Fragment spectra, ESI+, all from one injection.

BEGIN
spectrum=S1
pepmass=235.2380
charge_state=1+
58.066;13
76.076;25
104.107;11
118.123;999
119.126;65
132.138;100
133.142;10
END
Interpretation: Ion formula probably C12H31N2O2+. The call may need more than this one scan. Eluted at 11.2 min. Collision energy 30.
Annotated peaks: 118.123 C6H16NO+; 132.138 C7H18NO+

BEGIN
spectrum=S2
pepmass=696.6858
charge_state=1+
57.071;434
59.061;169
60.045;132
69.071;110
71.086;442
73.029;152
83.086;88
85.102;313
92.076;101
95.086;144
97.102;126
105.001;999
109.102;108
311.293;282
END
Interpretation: By mass alone: 109.102 C8H13+, 97.102 C7H13+, 95.086 C7H11+, 85.102 C6H13+, 83.086 C6H11+, 69.071 C5H9+. Eluted at 11.2 min. Collision energy 30.

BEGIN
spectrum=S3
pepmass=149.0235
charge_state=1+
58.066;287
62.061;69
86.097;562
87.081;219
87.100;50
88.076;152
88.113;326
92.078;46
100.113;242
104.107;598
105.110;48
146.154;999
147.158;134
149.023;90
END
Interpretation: No confident match or formula. Eluted at 11.2 min. Collision energy 30.

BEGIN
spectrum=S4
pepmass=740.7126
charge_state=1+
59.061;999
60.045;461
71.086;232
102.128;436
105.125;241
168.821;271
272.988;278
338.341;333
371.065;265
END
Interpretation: By mass alone: 102.128 C6H16N+, 71.086 C5H11+. Eluted at 11.3 min. Collision energy 30.

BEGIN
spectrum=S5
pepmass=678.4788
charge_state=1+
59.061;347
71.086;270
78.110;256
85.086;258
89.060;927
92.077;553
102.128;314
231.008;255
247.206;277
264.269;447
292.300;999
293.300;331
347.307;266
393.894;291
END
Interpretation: Ion formula probably C35H68NO11+. Eluted at 11.3 min. Collision energy 30.

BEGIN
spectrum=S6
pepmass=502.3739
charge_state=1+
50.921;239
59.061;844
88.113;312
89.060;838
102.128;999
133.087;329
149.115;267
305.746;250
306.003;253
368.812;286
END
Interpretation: Ion formula probably C27H52NO7+. This scan alone may not settle the call. Eluted at 11.3 min. Collision energy 30.

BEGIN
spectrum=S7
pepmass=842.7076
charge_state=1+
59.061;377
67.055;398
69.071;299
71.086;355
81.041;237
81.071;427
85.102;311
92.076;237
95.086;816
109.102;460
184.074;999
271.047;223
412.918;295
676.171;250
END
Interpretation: By mass alone: 109.102 C8H13+, 95.086 C7H11+, 85.102 C6H13+, 81.071 C6H9+, 69.071 C5H9+. Eluted at 11.3 min. Collision energy 30.

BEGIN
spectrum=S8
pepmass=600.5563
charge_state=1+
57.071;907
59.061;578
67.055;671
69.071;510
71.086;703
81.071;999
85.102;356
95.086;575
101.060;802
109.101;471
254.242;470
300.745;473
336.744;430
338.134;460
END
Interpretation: Tentatively (2-hexadecanoyloxy-4-hydroxybutyl) hexadecanoate, CCCCCCCCCCCCCCCC(=O)OCC(CCO)OC(=O)CCCCCCCCCCCCCCC or a related isomer (C36H70O5, [M+NH4]+). Likely class: Glycerolipids. Eluted at 11.3 min. Collision energy 30.
Ranked candidates for C36H70O5 [M+NH4]+: (2-pentadecanoyloxy-3-propan-2-yloxypropyl) pentadecanoate, CCCCCCCCCCCCCCC(=O)OCC(COC(C)C)OC(=O)CCCCCCCCCCCCCC (0.13); (2-hexadecanoyloxy-4-hydroxybutyl) hexadecanoate, CCCCCCCCCCCCCCCC(=O)OCC(CCO)OC(=O)CCCCCCCCCCCCCCC (0.06); [(2S)-2-hexadecanoyloxy-3-methoxypropyl] hexadecanoate, CCCCCCCCCCCCCCCC(=O)OCC(COC)OC(=O)CCCCCCCCCCCCCCC (0.05); something else (0.76)
Annotated peaks: 57.071 C4H9+; 67.055 C5H7+; 69.071 C5H9+; 71.086 C5H11+; 81.071 C6H9+; 85.102 C6H13+; 95.086 C7H11+; 101.060 C5H9O2+; 109.101 C8H13+

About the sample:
Sample origin: Homo sapiens
Instrument: Thermo Q Exactive Orbitrap
Study design: Untargeted lipidomics of three human cell types (THP1, K562 and mobilized peripheral blood CD34+ cells) at baseline, focusing on phospholipids relevant to endosomal antiviral immunity. The design compares cell types, each with three replicates, in both ionisation polarities.
Material: cultured cells
Strain: K562
Genotype: IFITM3 overexpression
Sample: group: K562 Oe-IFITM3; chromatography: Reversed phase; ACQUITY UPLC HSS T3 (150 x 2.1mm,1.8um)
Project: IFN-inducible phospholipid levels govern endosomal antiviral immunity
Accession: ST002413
